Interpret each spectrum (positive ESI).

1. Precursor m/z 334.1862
91.0537:15[C7H7+] 95.0853:10[C7H11+] 97.0647:51[C6H9O+] 99.0438:39[C5H7O2+] 101.0596:17[C5H9O2+] 104.0867:7 109.0657:18[C7H9O+] 113.0595:29[C6H9O2+] 115.0755:32[C6H11O2+] 123.0807:15[C8H11O+] 128.1687:7 131.0708:16[C6H11O3+] 141.0908:8[C8H13O2+] 160.8035:8 169.0859:24[C9H13O3+] 185.0787:8 215.1281:100[C11H19O4+] 235.2697:8 241.2716:15 284.8572:7 322.0381:8
Call: Tentative composition C15H28NO7+. This spectrum alone may not be enough to confirm it. Confidence 0.81. Elutes at 945 s.

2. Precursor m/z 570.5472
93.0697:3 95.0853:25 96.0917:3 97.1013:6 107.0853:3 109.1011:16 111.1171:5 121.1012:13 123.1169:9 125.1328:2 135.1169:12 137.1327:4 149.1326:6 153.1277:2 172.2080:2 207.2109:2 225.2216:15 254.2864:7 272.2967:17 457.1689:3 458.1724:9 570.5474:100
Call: Fragments with one fitting formula: 153.1277 C10H17O+, 149.1326 C11H17+, 137.1327 C10H17+, 135.1169 C10H15+, 125.1328 C9H17+, 123.1169 C9H15+, 121.1012 C9H13+, 111.1171 C8H15+, 109.1011 C8H13+, 107.0853 C8H11+, 97.1013 C7H13+, 95.0853 C7H11+, 93.0697 C7H9+. No formula scored well. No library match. Elutes at 948 s.

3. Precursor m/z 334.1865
91.0542:13[C7H7+] 97.0648:71[C6H9O+] 99.0440:46[C5H7O2+] 101.0595:36[C5H9O2+] 101.9566:11 106.8631:11 111.0808:17[C7H11O+] 113.0595:37[C6H9O2+] 115.0753:35[C6H11O2+] 123.0802:31[C8H11O+] 131.0698:26[C6H11O3+] 157.0857:40[C8H13O3+] 169.0860:37[C9H13O3+] 171.1016:15[C9H15O3+] 179.1072:14[C11H15O2+] 215.1282:100[C11H19O4+] 261.9831:14 264.9827:13 316.1852:14 316.2345:11 316.2499:10
Call: Tentative composition C15H28NO7+. This spectrum alone may not be enough to confirm it. Confidence 0.76. Elutes at 934 s.

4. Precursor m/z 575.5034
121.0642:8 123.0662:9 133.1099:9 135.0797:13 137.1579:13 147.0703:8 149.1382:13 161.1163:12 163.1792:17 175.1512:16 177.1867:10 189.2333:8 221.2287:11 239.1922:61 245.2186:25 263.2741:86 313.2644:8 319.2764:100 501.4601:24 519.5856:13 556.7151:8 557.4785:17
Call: Composition C37H67O4+; not identified further. This scan alone may not settle the call. Elutes at 920 s.

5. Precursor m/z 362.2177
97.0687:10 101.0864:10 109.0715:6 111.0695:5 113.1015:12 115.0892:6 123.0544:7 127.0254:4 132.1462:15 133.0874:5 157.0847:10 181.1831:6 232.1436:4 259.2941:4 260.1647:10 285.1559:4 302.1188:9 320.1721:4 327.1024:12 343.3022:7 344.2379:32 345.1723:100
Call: Composition C17H32NO7+; not identified further. This scan alone may not settle the call. Some main peaks are unassigned, so the spectrum may be mixed. Elutes at 922 s.

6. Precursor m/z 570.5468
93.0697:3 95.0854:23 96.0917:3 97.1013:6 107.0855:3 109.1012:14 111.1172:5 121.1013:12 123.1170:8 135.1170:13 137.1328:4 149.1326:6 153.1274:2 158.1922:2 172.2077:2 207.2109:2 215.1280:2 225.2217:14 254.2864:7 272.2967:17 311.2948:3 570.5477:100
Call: Fragments with one fitting formula: 153.1274 C10H17O+, 149.1326 C11H17+, 137.1328 C10H17+, 135.1170 C10H15+, 123.1170 C9H15+, 121.1013 C9H13+, 111.1172 C8H15+, 109.1012 C8H13+, 107.0855 C8H11+, 97.1013 C7H13+, 95.0854 C7H11+, 93.0697 C7H9+. No formula scored well. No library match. Elutes at 958 s.

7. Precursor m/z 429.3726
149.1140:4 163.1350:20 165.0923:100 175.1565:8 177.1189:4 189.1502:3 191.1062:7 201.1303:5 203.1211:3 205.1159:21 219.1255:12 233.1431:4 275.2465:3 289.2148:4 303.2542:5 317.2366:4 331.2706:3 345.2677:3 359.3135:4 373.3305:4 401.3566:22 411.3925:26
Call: Composition C29H49O2+; not identified further. This scan alone may not settle the call. Some main peaks are unassigned, so the spectrum may be mixed. Elutes at 962 s.

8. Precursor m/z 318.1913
95.0852:6[C7H11+] 97.0647:47[C6H9O+] 99.0439:100[C5H7O2+] 101.0596:17[C5H9O2+] 109.0649:6[C7H9O+] 109.1013:4[C8H13+] 111.0439:5[C6H7O2+] 111.0809:3 113.0599:8[C6H9O2+] 115.0754:36[C6H11O2+] 123.0804:7[C8H11O+] 125.0598:6[C7H9O2+] 127.0757:3 137.0963:4[C9H13O+] 139.0757:3 141.0913:9[C8H13O2+] 143.0705:4 145.0498:6[C6H9O4+] 157.0861:40[C8H13O3+] 169.0857:6[C9H13O3+] 203.0928:5 318.1908:6[C15H28NO6+ precursor]
Call: Ion C15H28NO6+, likely [M+NH4]+ of C15H24O6; structure open. Confidence 0.88. Elutes at 933 s.
Ranked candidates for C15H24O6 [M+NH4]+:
CC=COC1C(C2COC(C)(C)O2)OC2OC(C)(C)OC21: 0.11
other: 0.89

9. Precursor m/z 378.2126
97.0646:50[C6H9O+] 99.0439:100[C5H7O2+] 101.0597:29[C5H9O2+] 110.0497:15 113.0596:34[C6H9O2+] 115.0755:24[C6H11O2+] 115.9817:12 123.0800:33[C8H11O+] 131.0704:20[C6H11O3+] 141.0922:18 147.1152:14 147.9287:14 155.0280:12 157.0864:22[C8H13O3+] 171.1517:14 177.9860:15 240.0298:16 242.1382:19[C12H20NO4+] 262.2525:14 295.8481:14 321.9691:12 360.1538:13
Call: Tentative composition C17H32NO8+. This spectrum alone may not be enough to confirm it. Confidence 0.60. Elutes at 930 s.

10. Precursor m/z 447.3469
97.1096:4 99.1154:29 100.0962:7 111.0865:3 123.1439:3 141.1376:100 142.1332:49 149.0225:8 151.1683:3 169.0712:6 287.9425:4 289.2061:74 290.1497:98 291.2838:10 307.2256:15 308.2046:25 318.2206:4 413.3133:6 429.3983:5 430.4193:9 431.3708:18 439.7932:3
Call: Tentative composition C28H47O4+. Some main peaks are unassigned, so the spectrum may be mixed. Elutes at 950 s.

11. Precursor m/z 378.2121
95.0498:19[C6H7O+] 97.0646:51[C6H9O+] 99.0439:100[C5H7O2+] 101.0596:35[C5H9O2+] 109.1009:21[C8H13+] 113.0599:31[C6H9O2+] 115.0752:56[C6H11O2+] 121.1009:14[C9H13+] 123.0804:30[C8H11O+] 125.0595:18[C7H9O2+] 131.0705:29[C6H11O3+] 141.0909:26[C8H13O2+] 142.0989:28 157.0267:16 157.0861:24[C8H13O3+] 176.0488:14 268.0609:14 308.9898:15
Call: Tentative composition C17H32NO8+. This scan alone may not settle the call. Confidence 0.72. Elutes at 965 s.

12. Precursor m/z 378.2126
97.0646:44[C6H9O+] 99.0438:100[C5H7O2+] 109.1000:19 113.0599:38[C6H9O2+] 115.0752:50[C6H11O2+] 123.0803:25[C8H11O+] 132.1291:16 132.9618:15 141.0907:52[C8H13O2+] 142.0997:32 214.0688:16 352.8164:19
Call: Tentative composition C17H32NO8+. This spectrum alone may not be enough to confirm it. Confidence 0.59. Elutes at 943 s.

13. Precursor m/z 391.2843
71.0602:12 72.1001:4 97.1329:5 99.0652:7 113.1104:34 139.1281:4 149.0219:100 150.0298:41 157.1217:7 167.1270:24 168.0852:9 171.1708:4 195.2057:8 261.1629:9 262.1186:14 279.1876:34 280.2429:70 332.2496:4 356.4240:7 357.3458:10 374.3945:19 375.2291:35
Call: Tentative composition C24H39O4+. Some main peaks are unassigned, so the spectrum may be mixed. Elutes at 942 s.

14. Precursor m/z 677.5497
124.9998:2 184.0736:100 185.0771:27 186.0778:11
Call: Tentative composition C37H76N2O6P+. The selected precursor is its M+2 isotope peak. Confidence 0.51. Elutes at 955 s.

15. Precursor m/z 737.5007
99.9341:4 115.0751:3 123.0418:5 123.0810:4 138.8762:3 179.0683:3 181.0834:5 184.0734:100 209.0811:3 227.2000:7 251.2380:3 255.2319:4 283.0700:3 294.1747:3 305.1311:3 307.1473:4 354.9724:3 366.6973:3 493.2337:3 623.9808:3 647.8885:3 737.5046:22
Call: Candidate ion formulas, none certain: C36H74NaO13+ 0.09. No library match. Elutes at 944 s.

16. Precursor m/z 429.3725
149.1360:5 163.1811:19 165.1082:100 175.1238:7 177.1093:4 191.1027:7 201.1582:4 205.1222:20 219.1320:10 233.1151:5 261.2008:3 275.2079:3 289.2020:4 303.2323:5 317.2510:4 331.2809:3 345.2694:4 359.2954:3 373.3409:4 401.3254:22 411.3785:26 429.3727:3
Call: Composition C29H49O2+; not identified further. This scan alone may not settle the call. Some main peaks are unassigned, so the spectrum may be mixed. Elutes at 953 s.

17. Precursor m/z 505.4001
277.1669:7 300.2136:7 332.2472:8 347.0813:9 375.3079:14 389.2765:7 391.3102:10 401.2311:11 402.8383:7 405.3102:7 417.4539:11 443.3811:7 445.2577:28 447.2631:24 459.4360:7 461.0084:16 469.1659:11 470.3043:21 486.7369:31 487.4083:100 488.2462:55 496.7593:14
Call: Tentative composition C30H53N2O4+. This scan alone may not settle the call. Some main peaks are unassigned, so the spectrum may be mixed. Elutes at 924 s.

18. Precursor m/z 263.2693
104.9923:9 107.0857:1 109.1012:1 121.1016:1 123.0805:2 132.1385:100[C7H18NO+] 137.0967:2 146.1541:2 151.0752:1 175.1126:1 203.1066:2 217.1231:1 217.1596:2 245.1179:2 245.1537:4 245.1895:1 245.2275:2
Call: Tentative composition C14H35N2O2+. Confidence 0.74. Elutes at 937 s.

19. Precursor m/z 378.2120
95.0852:23[C7H11+] 97.0644:79[C6H9O+] 99.0438:100[C5H7O2+] 101.0595:75[C5H9O2+] 115.0754:55[C6H11O2+] 119.0905:18 123.0802:32[C8H11O+] 131.0703:35[C6H11O3+] 132.0796:18 133.8961:20 141.0911:36[C8H13O2+] 142.0992:22 255.2253:29 347.9902:20 360.2671:17
Call: Tentative composition C17H32NO8+. This spectrum alone may not be enough to confirm it. Confidence 0.64. Elutes at 956 s.

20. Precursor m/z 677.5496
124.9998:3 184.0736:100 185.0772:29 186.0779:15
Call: Tentative composition C37H76N2O6P+. The selected precursor is its M+2 isotope peak. Confidence 0.68. Elutes at 964 s.

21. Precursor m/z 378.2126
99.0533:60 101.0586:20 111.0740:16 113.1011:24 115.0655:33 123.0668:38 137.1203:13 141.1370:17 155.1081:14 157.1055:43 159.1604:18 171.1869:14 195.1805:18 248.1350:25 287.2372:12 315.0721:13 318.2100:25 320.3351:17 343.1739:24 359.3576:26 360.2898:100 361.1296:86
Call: Fragments with one fitting formula: 159.1604 C7H19N4+, 123.0668 C5H7N4+. No formula scored well. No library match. Elutes at 944 s.

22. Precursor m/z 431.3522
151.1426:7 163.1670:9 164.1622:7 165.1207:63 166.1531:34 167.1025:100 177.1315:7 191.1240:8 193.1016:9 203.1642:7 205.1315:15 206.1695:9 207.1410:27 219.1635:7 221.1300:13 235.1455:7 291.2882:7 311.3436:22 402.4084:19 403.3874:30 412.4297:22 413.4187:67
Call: Composition C28H47O3+; not identified further. This scan alone may not settle the call. Some main peaks are unassigned, so the spectrum may be mixed. Elutes at 953 s.

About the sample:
Sample origin: Homo sapiens
MS platform: LTQ Velos ETD
Clinical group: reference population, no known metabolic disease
Method: LC-MS/MS lipidomics positive mode
Material: blood plasma
Project: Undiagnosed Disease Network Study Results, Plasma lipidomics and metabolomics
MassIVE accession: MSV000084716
